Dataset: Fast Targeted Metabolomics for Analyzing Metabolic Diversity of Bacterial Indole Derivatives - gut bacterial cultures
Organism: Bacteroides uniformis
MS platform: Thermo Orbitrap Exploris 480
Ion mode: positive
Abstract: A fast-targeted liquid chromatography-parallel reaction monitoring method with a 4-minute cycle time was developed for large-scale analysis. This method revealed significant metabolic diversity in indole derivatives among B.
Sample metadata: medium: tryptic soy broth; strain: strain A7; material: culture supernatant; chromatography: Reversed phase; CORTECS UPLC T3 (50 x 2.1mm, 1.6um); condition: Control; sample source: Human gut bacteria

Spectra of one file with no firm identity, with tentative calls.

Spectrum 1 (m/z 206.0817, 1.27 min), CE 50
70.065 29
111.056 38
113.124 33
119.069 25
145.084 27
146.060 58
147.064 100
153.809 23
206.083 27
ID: Ion formula probably C11H12NO3+. A better scan would help confirm this. Some main peaks are unassigned, so the spectrum may be mixed.

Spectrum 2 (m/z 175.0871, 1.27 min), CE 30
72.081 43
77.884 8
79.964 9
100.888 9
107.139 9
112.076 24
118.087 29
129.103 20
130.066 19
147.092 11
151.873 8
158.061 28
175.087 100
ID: Ion formula C10H11N2O+; adduct and structure open. A better scan would help confirm this.

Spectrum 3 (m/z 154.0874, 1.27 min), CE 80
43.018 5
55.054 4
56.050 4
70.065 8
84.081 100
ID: Ion formula C8H12NO2+; adduct and structure open. Confidence 0.92.
Peak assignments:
- 84.081 = C5H10N+ (C3H2O2 lost)
- 70.065 = C4H8N+ (C4H4O2 lost)
- 43.018 = C2H3O+
Candidates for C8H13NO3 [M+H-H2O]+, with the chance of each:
- 1-acetylpiperidine-2-carboxylic acid, CC(=O)N1CCCCC1C(=O)O 0.21
- not listed 0.79

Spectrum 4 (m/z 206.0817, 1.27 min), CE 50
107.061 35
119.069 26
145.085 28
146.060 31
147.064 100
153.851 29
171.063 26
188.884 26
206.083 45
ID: Ion formula C11H12NO3+; adduct and structure open. Some main peaks are unassigned, so the spectrum may be mixed.

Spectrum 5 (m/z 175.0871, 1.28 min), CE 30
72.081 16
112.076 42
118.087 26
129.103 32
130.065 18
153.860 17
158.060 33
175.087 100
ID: Ion formula probably C10H11N2O+. A better scan would help confirm this.

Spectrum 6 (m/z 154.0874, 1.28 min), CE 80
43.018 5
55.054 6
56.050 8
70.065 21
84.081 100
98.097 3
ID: Ion formula C8H12NO2+; adduct and structure open. Confidence 0.92.
Peak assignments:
- 84.081 = C5H10N+ (C3H2O2 lost)
- 70.065 = C4H8N+ (C4H4O2 lost)
- 56.050 = C3H6N+ (C5H6O2 lost)
- 55.054 = C4H7+ (C4H5NO2 lost)
- 43.018 = C2H3O+
Candidates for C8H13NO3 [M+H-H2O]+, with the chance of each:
- 1-acetylpiperidine-2-carboxylic acid, CC(=O)N1CCCCC1C(=O)O 0.21
- not listed 0.79

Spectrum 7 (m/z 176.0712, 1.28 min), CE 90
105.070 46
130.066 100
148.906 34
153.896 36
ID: Likely formula C10H9NO2 ([M+H]+, ion C10H10NO2+). A better scan would help confirm this. Confidence 0.72.
Peak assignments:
- 130.066 = C9H8N+ (CH2O2 lost)
- 105.070 = C8H9+ (C2HNO2 lost)

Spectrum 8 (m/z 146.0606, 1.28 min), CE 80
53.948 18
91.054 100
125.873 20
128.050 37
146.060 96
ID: Ion formula probably C9H8NO+. A better scan would help confirm this. Confidence 0.54.
Peak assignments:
- 146.060 = precursor
- 128.050 = C9H6N+ (H2O lost)
- 91.054 = C7H7+ (C2HNO lost)
